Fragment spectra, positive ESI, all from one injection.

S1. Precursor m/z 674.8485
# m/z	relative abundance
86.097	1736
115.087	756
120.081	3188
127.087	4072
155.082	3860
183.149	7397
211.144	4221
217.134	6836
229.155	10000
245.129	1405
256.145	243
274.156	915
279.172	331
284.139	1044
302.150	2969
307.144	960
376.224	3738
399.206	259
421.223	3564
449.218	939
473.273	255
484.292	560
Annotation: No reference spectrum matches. Formula: undetermined. Low-mass fragments fit 155.082 C7H11N2O2+, 127.087 C6H11N2O+, 120.081 C8H10N+, 115.087 C5H11N2O+, 86.097 C5H12N+. Possible markers: 120.081 (phenylalanine immonium), 86.097 (leucine or isoleucine immonium). Eluted at 3.3 min.

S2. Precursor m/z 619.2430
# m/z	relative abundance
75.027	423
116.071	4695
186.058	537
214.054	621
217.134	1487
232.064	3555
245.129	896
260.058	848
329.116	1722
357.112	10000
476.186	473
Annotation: Best ion formula, uncertain: C29H39N4O9S+. Eluted at 3.4 min.
Annotated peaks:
- 75.027: C3H7S+
- 116.071: C5H10NO2+
- 186.058: C8H12NO2S+
- 214.054: C9H12NO3S+
- 217.134: C13H17N2O+
- 232.064: C9H14NO4S+
- 245.129: C14H17N2O2+
- 329.116: C14H21N2O5S+
- 357.112: C15H21N2O6S+
- 476.186: C23H30N3O6S+

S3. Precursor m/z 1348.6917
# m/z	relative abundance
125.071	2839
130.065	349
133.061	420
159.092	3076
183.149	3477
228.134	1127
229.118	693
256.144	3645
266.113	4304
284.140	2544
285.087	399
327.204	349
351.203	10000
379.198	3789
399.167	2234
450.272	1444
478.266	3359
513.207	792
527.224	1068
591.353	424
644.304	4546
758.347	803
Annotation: Best ion formula, uncertain: C63H94N15O18+. Eluted at 3.4 min.
Annotated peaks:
- 125.071: C6H9N2O+
- 133.061: C4H9N2O3+
- 159.092: C10H11N2+
- 183.149: C10H19N2O+
- 228.134: C10H18N3O3+
- 229.118: C10H17N2O4+
- 256.144: C15H18N3O+
- 266.113: C12H16N3O4+
- 284.140: C16H18N3O2+

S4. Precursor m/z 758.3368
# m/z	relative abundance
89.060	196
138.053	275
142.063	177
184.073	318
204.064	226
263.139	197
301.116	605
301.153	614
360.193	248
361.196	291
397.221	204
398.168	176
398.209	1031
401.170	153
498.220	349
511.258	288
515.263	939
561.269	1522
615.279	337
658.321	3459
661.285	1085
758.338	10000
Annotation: C38H49N5NaO10+; most likely C38H49N5O10 as [M+Na]+. No structure assigned. Eluted at 3.5 min.
Annotated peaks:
- 138.053: C5H9NNaO2+
- 142.063: C8H9NNa+
- 204.064: C9H11NNaO3+
- 263.139: C14H19N2O3+
- 301.153: C15H22N2NaO3+
- 758.338: precursor

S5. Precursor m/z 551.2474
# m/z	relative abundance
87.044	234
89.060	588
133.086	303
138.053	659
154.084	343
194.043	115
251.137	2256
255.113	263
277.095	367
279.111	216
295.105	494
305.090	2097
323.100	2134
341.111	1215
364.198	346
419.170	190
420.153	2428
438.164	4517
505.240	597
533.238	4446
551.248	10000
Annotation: C27H36N4NaO7+; most likely C27H36N4O7 as [M+Na]+. No structure assigned. Eluted at 3.5 min.
Annotated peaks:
- 87.044: C4H7O2+
- 138.053: C5H9NNaO2+
- 154.084: C6H13NNaO2+
- 251.137: C11H20N2NaO3+
- 255.113: C15H15N2O2+
- 277.095: C15H14N2NaO2+
- 279.111: C15H16N2NaO2+
- 341.111: C16H18N2NaO5+
- 419.170: C21H24N4NaO4+
- 420.153: C21H23N3NaO5+
- 438.164: C21H25N3NaO6+
- 533.238: C27H34N4NaO6+
- 551.248: precursor

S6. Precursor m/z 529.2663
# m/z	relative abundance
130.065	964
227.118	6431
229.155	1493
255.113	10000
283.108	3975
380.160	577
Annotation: C27H37N4O7+; most likely C27H36N4O7 as [M+H]+. No structure assigned. Another ion of the same compound would help confirm this. Eluted at 3.5 min.
Annotated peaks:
- 130.065: C9H8N+
- 227.118: C14H15N2O+
- 229.155: C11H21N2O3+
- 255.113: C15H15N2O2+
- 283.108: C16H15N2O3+
- 380.160: C21H22N3O4+

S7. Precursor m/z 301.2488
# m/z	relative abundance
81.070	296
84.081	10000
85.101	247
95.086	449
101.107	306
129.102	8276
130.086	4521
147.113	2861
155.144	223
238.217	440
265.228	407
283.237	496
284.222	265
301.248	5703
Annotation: Tentatively Lys-C10:0, CCCCCCCCCC(=O)NC(CCCCN)C(=O)O (C16H32N2O3, [M+H]+). Likely class: Carboxylic acids and derivatives. Eluted at 3.5 min.
Annotated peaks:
- 84.081: C5H10N+
- 95.086: C7H11+
- 129.102: C6H13N2O+
- 130.086: C6H12NO2+
- 147.113: C6H15N2O2+
- 238.217: C15H28NO+
- 265.228: C16H29N2O+
- 283.237: C16H31N2O2+
- 301.248: precursor
Structure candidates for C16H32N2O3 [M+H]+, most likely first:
- Lys-C10:0, CCCCCCCCCC(=O)NC(CCCCN)C(=O)O: 66%
- none of these: 34%

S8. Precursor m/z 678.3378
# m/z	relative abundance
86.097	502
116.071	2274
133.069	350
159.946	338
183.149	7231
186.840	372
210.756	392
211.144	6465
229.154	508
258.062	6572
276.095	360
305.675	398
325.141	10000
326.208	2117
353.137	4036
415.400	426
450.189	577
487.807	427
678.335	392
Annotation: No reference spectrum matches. Formula candidates: C35H49N3NaO9+ (score 0.18, explains 81%). Low-mass fragments fit 116.071 C5H10NO2+, 86.097 C5H12N+. Eluted at 3.6 min.

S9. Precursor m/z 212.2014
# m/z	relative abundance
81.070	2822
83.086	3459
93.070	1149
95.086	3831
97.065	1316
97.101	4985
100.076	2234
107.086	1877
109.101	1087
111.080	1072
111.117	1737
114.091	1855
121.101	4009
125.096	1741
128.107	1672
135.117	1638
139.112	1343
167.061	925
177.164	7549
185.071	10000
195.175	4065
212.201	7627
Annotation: Composition C13H26NO+; not identified further. Eluted at 3.6 min.
Annotated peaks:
- 81.070: C6H9+
- 83.086: C6H11+
- 93.070: C7H9+
- 95.086: C7H11+
- 97.065: C6H9O+
- 97.101: C7H13+
- 100.076: C5H10NO+
- 107.086: C8H11+
- 109.101: C8H13+
- 111.080: C7H11O+
- 111.117: C8H15+
- 114.091: C6H12NO+
- 125.096: C8H13O+
- 128.107: C7H14NO+
- 135.117: C10H15+
- 139.112: C9H15O+
- 177.164: C13H21+
- 195.175: C13H23O+
- 212.201: precursor

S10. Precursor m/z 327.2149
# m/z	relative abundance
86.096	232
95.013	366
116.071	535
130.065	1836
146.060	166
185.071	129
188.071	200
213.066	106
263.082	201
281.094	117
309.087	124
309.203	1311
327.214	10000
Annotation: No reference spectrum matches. Formula: undetermined. Low-mass fragments fit 130.065 C9H8N+, 116.071 C5H10NO2+, 95.013 C5H3O2+, 86.096 C5H12N+. Possible markers: 130.065 (indole methylene). Eluted at 3.6 min.

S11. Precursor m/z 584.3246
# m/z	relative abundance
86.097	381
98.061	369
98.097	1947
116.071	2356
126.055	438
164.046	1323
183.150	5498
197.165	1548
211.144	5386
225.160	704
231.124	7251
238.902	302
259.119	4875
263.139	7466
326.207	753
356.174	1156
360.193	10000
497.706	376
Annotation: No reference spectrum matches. Formula: undetermined. Low-mass fragments fit 116.071 C5H10NO2+, 98.097 C6H12N+. Eluted at 3.6 min.

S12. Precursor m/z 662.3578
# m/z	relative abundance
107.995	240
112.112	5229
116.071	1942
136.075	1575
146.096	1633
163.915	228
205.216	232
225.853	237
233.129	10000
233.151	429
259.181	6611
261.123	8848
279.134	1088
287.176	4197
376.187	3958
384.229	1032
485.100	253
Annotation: Best ion formula, uncertain: C36H48N5O7+. Eluted at 3.6 min.
Annotated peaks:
- 112.112: C7H14N+
- 116.071: C5H10NO2+
- 136.075: C8H10NO+
- 146.096: C10H12N+
- 233.129: C13H17N2O2+
- 259.181: C16H23N2O+
- 261.123: C14H17N2O3+
- 279.134: C14H19N2O4+
- 287.176: C17H23N2O2+
- 376.187: C19H26N3O5+
- 384.229: C22H30N3O3+

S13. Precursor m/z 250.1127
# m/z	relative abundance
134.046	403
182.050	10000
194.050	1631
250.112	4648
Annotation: Tentatively N-(3-methylbut-2-enyl)-2-methylsulfanyl-7H-purin-6-amine, CSc1nc(NCC=C(C)C)c2[nH]cnc2n1 (C11H15N5S, [M+H]+). Eluted at 3.6 min.
Annotated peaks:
- 134.046: C5H4N5+
- 182.050: C6H8N5S+
- 194.050: C7H8N5S+
- 250.112: precursor
Structure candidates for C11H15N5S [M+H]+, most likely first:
- N-(3-methylbut-2-enyl)-2-methylsulfanyl-7H-purin-6-amine, CSc1nc(NCC=C(C)C)c2[nH]cnc2n1: 61%
- none of these: 39%

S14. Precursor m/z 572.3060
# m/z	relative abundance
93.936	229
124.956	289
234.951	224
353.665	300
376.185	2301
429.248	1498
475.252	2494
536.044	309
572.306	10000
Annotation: Best ion formula, uncertain: C27H43N5NaO7+. Eluted at 3.6 min.
Annotated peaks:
- 376.185: C17H27N3NaO5+
- 475.252: C22H36N4NaO6+
- 572.306: precursor

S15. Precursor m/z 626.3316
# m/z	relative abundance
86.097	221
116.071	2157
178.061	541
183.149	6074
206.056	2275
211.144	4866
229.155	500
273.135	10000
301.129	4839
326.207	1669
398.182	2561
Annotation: C31H44N7O7+; most likely C31H43N7O7 as [M+H]+. No structure assigned. Eluted at 3.7 min.
Annotated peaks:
- 116.071: C5H10NO2+
- 178.061: C8H8N3O2+
- 183.149: C10H19N2O+
- 206.056: C9H8N3O3+
- 211.144: C11H19N2O2+
- 229.155: C11H21N2O3+
- 326.207: C16H28N3O4+
- 398.182: C20H24N5O4+

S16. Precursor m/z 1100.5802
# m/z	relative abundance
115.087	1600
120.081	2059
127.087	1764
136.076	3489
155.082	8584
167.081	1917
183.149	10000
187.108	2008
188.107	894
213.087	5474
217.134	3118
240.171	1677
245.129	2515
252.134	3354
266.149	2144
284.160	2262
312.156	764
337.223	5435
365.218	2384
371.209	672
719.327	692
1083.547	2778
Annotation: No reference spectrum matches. Formula: undetermined. Low-mass fragments fit 155.082 C7H11N2O2+, 127.087 C6H11N2O+, 120.081 C8H10N+, 115.087 C5H11N2O+. Possible markers: 120.081 (phenylalanine immonium). Eluted at 3.7 min.

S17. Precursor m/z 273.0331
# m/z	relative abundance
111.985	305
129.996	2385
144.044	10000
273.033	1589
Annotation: [M+H]+ of C13H8N2O3S, probably Indolokine A5, O=C(O)c1csc(C(=O)c2c[nH]c3ccccc23)n1. Likely class: Indoles and derivatives. Eluted at 3.7 min.
Annotated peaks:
- 129.996: C4H4NO2S+ (*c1nc(C(=O)O)cs1)
- 144.044: C9H6NO+ (*C(=O)c1c[nH]c2ccccc12)
- 273.033: precursor
Structure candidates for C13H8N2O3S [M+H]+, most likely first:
- Indolokine A5, O=C(O)c1csc(C(=O)c2c[nH]c3ccccc23)n1: 73%
- 1H-indole-3-carbonyl 1,3-thiazole-4-carboxylate, O=C(OC(=O)c1c[nH]c2ccccc12)c1cscn1: 3%
- none of these: 24%

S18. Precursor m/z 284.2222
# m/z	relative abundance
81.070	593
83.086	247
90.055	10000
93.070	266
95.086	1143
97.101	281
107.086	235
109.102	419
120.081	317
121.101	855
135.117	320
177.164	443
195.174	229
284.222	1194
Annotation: C16H30NO3+; most likely C16H29NO3 as [M+H]+. No structure assigned. Likely class: Carboxylic acids and derivatives. Eluted at 3.7 min.
Annotated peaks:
- 81.070: C6H9+
- 90.055: C3H8NO2+
- 95.086: C7H11+
- 109.102: C8H13+
- 121.101: C9H13+
- 177.164: C13H21+
- 284.222: precursor

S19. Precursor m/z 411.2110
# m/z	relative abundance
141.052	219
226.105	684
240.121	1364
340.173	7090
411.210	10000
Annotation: C18H32N2NaO7+; most likely C18H32N2O7 as [M+Na]+. No structure assigned. Eluted at 3.7 min.
Annotated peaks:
- 226.105: C9H17NNaO4+
- 240.121: C10H19NNaO4+
- 340.173: C15H27NNaO6+
- 411.210: precursor

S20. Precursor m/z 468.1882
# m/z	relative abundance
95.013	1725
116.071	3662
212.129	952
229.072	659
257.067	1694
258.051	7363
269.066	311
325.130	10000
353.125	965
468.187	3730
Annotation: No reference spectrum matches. Formula: undetermined. Low-mass fragments fit 116.071 C5H10NO2+, 95.013 C5H3O2+. Eluted at 3.7 min.

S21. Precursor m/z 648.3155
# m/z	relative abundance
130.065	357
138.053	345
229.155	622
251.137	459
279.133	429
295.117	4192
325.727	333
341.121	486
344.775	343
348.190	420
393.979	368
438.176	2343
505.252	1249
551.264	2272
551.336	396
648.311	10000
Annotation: C31H43N7NaO7+; most likely C31H43N7O7 as [M+Na]+. No structure assigned. This scan alone may not settle the call. Eluted at 3.7 min.
Annotated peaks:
- 130.065: C9H8N+
- 229.155: C11H21N2O3+
- 251.137: C11H20N2NaO3+
- 505.252: C25H34N6NaO4+
- 551.336: C30H43N6O4+
- 648.311: precursor

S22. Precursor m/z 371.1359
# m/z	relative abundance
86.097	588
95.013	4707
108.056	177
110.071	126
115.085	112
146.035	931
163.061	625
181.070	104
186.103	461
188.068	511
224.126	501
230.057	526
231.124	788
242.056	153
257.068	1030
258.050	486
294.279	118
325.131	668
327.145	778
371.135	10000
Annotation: Best ion formula, uncertain: C18H19N4O5+. Eluted at 3.8 min.
Annotated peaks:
- 86.097: C5H12N+
- 95.013: C5H3O2+
- 146.035: C7H4N3O+
- 163.061: C7H7N4O+
- 186.103: C11H12N3+
- 230.057: C11H8N3O3+
- 231.124: C12H15N4O+
- 257.068: C12H9N4O3+
- 258.050: C12H8N3O4+
- 325.131: C17H17N4O3+
- 327.145: C17H19N4O3+
- 371.135: precursor

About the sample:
Source: Bacillus cereus
MS platform: Q Exactive
Preparation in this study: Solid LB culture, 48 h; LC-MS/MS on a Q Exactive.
Genotype: wild type
Strain: AH187
Medium: LB agar
Time: 48 h
Project: Baccereus
